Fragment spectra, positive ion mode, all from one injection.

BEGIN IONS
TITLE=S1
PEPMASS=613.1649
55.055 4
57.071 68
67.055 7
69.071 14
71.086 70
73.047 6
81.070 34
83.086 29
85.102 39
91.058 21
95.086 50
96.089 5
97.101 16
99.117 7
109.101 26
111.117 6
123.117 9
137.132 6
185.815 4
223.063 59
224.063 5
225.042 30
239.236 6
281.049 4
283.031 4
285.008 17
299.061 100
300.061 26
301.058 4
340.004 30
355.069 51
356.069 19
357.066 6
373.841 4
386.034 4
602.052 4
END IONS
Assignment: Likely siloxane background ion. (p = 0.95) The spectrum may be mixed. Observed at 16.9 min. Energy setting: 30.

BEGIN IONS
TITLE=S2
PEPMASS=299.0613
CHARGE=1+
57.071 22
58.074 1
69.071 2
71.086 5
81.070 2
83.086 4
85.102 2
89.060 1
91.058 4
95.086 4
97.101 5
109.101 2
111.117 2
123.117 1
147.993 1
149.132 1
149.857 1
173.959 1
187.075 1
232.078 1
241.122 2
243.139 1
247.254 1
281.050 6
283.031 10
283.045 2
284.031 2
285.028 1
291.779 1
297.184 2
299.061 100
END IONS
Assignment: Low-mass fragments fit 97.101 C7H13+, 95.086 C7H11+, 85.102 C6H13+, 83.086 C6H11+, 81.070 C6H9+, 71.086 C5H11+, 69.071 C5H9+. Formula: undetermined. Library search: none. Observed at 17.0 min. Energy setting: 30.

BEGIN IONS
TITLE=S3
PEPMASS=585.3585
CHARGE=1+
57.034 7 C3H5O+
57.071 100 C4H9+
69.071 31 C5H9+
71.086 39 C5H11+
81.070 41 C6H9+
83.086 25 C6H11+
85.102 39 C6H13+
94.950 7
95.086 75 C7H11+
96.089 11
97.065 11 C6H9O+
97.101 37 C7H13+
99.081 9 C6H11O+
107.086 8 C8H11+
109.101 50 C8H13+
111.117 12 C8H15+
118.150 8
123.117 47
135.117 12 C10H15+
137.132 10 C10H17+
139.111 11 C9H15O+
151.148 9 C11H19+
153.091 11 C9H13O2+
167.055 14 C5H11O6+
202.107 7
237.078 10
283.152 12 C19H23S+
299.061 31
300.061 17
301.058 18
341.212 12
356.890 10
368.048 9
368.353 10
383.220 9 C19H36KO5+
555.113 9
END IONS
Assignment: Ion C30H58KO6S+, likely [M+K]+ of C30H58O6S; structure open. Another ion of the same compound would help confirm this. (p = 0.81). Observed at 16.9 min. Energy setting: 30.

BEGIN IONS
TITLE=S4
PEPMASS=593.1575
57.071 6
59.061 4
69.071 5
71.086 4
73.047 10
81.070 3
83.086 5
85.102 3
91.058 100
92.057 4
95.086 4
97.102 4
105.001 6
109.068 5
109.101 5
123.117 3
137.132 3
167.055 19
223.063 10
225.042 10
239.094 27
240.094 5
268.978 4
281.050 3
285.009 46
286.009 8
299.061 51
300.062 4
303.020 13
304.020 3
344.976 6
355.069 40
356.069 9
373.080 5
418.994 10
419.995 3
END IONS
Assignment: Likely siloxane background ion. (p = 0.95) The spectrum may be mixed. Observed at 17.0 min. Energy setting: 30.

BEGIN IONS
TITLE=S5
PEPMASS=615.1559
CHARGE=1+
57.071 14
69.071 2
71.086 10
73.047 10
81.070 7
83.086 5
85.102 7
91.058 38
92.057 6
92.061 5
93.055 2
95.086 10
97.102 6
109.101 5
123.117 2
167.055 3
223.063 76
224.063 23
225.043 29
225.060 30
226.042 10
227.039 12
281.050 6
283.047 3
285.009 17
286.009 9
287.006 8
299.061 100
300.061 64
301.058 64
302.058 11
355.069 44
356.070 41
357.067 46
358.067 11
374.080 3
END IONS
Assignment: Low-mass fragments fit 109.101 C8H13+, 97.102 C7H13+, 95.086 C7H11+, 85.102 C6H13+, 83.086 C6H11+, 81.070 C6H9+, 71.086 C5H11+. Formula: undetermined. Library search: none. Observed at 17.0 min. Energy setting: 30.

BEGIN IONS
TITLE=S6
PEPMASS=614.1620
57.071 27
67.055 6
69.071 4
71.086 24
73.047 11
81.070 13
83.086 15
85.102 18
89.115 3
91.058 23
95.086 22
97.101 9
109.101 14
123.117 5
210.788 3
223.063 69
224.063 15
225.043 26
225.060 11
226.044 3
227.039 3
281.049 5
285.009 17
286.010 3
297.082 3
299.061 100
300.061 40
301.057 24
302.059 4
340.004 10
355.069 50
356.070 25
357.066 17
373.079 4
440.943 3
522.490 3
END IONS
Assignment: Likely siloxane background ion. (p = 0.95) The spectrum may be mixed. Observed at 16.9 min. Energy setting: 30.

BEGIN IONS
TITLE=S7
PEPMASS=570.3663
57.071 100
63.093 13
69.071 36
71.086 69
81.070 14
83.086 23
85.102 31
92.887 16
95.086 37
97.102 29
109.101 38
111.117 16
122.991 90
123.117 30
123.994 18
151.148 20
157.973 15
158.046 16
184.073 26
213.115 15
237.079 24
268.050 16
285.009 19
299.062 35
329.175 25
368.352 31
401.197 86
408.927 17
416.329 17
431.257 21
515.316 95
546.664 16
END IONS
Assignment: Low-mass fragments fit 158.046 C7H4N5+, 151.148 C11H19+, 111.117 C8H15+, 109.101 C8H13+, 97.102 C7H13+, 95.086 C7H11+, 85.102 C6H13+, 83.086 C6H11+, 81.070 C6H9+, 71.086 C5H11+, 69.071 C5H9+. Formula: undetermined. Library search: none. The spectrum may be mixed. Observed at 16.9 min. Energy setting: 30.

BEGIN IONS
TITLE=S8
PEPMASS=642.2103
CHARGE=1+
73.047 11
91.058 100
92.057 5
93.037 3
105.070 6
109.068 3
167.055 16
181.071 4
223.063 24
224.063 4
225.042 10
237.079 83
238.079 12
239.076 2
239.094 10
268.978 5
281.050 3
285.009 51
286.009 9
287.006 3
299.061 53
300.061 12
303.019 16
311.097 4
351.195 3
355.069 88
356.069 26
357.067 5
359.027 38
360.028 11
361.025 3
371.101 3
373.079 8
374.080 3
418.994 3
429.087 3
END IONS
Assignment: Likely siloxane background ion. (p = 0.95). Observed at 16.9 min. Energy setting: 30.

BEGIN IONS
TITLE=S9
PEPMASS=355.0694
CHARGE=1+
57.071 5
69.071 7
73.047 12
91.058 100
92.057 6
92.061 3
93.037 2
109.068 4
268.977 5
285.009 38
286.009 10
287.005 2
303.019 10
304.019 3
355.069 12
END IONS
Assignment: Likely siloxane background ion. (p = 0.95). Observed at 16.9 min. Energy setting: 30.

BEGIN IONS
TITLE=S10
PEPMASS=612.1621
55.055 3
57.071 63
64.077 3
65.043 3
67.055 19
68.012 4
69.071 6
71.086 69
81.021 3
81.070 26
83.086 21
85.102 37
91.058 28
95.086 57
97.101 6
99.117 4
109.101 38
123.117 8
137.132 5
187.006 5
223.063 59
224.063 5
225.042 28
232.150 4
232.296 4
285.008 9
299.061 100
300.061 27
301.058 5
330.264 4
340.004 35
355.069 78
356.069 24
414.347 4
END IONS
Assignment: Likely siloxane background ion. A better scan would help confirm this. (p = 0.93). Observed at 16.9 min. Energy setting: 30.

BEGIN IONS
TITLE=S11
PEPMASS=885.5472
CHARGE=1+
67.055 44 C5H7+
69.071 40 C5H9+
71.086 19 C5H11+
79.055 27 C6H7+
81.070 61 C6H9+
83.086 40 C6H11+
85.102 13 C6H13+
91.055 34 C7H7+
93.070 31 C7H9+
95.086 75 C7H11+
97.102 30 C7H13+
105.070 33 C8H9+
107.086 28 C8H11+
109.101 37 C8H13+
111.117 15 C8H15+
119.086 36 C9H11+
121.101 35 C9H13+
123.117 17
131.086 13 C10H11+
133.101 23 C10H13+
135.117 24 C10H15+
145.101 11 C11H13+
147.117 13 C11H15+
149.132 17 C11H17+
155.010 11 C3H8O5P+
159.117 12 C12H15+
175.148 11 C13H19+
184.073 19 C9H12O4+•
203.179 17 C15H23+
265.252 16
269.225 17
283.018 62
339.289 100
340.292 21
341.304 17 C21H41O3+
625.518 20
END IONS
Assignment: The ion is C47H82O13P+. Likely class: Glycerophospholipids. (p = 0.99). Observed at 16.9 min. Energy setting: 30.

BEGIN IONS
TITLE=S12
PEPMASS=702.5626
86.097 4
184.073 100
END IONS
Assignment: Lipid SM 34:2;O2 (C39H77N2O6P, [M+H]+); chains and positions are not fixed. The selected precursor is its M+1 isotope peak. (p = 0.92) The spectrum may be mixed. Observed at 16.9 min. Energy setting: 30.

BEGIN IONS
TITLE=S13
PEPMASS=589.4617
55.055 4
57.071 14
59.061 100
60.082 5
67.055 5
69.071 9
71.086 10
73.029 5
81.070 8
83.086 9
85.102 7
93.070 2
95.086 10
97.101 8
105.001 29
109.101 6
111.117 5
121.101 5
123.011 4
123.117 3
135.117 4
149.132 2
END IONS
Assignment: Low-mass fragments fit 109.101 C8H13+, 97.101 C7H13+, 95.086 C7H11+, 85.102 C6H13+, 83.086 C6H11+, 81.070 C6H9+, 73.029 C3H5O2+, 71.086 C5H11+, 69.071 C5H9+. Formula: undetermined. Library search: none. Observed at 16.9 min. Energy setting: 30.

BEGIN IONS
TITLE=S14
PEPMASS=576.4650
55.055 19 C4H7+
57.071 97 C4H9+
67.055 32 C5H7+
69.071 59 C5H9+
71.086 84 C5H11+
73.029 21 C3H5O2+
79.055 7 C6H7+
81.070 60 C6H9+
83.086 65 C6H11+
85.065 5 C5H9O+
85.102 60 C6H13+
91.058 6 C4H11S+
93.070 11 C7H9+
95.086 85 C7H11+
97.101 51 C7H13+
99.117 11 C7H15+
105.001 100 C3H5O2S+
107.086 9 C8H11+
109.101 48 C8H13+
111.081 4 C7H11O+
111.117 24 C8H15+
113.096 4
113.133 3
121.101 27 C9H13+
123.011 9 C3H7O3S+
123.117 24
125.132 4 C9H17+
135.117 27 C10H15+
137.132 9 C10H17+
149.132 11 C11H17+
151.148 5 C11H19+
165.164 3
239.237 5 C16H31O+
247.241 4
265.252 7
345.209 5
END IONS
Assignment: Ion C32H66NO5S+, likely [M+NH4]+ of C32H62O5S; structure open. (p = 0.77). Observed at 17.0 min. Energy setting: 30.

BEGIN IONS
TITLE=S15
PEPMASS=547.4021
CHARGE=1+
55.019 2
57.071 13 C4H9+
69.071 2
71.086 11 C5H11+
73.029 4
83.086 3
85.102 8 C6H13+
97.101 3
102.985 17 C3H3O2S+
111.117 3
120.995 100 C3H5O3S+
121.999 3
193.016 10 C6H9O5S+
379.166 2
435.228 6
END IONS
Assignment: Ion C30H59O6S+, likely [M+H]+ of C30H58O6S; structure open. (p = 0.84). Observed at 17.0 min. Energy setting: 30.
Possible structures for C30H58O6S [M+H]+ (probability): Propanoic acid, 3,3'-sulfonylbis-, didodecyl ester, CCCCCCCCCCCCOC(=O)CCS(=O)(=O)CCC(=O)OCCCCCCCCCCCC (0.40); none of these (0.60)

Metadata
Sample origin: Cricetulus griseus
MS platform: Thermo Q Exactive Orbitrap
Sample: extract: acidified chloroform/methanol (1:2); material: Golgi membrane from CHO cells; chromatography: Reversed phase; ACQUITY BEH C8 column (2.1 × 100 mm, 1.7 µm); Golgi membrane sample
Data set: Analysis of short chain phosphatidylcholine (PC) on the Golgi membrane
Accession: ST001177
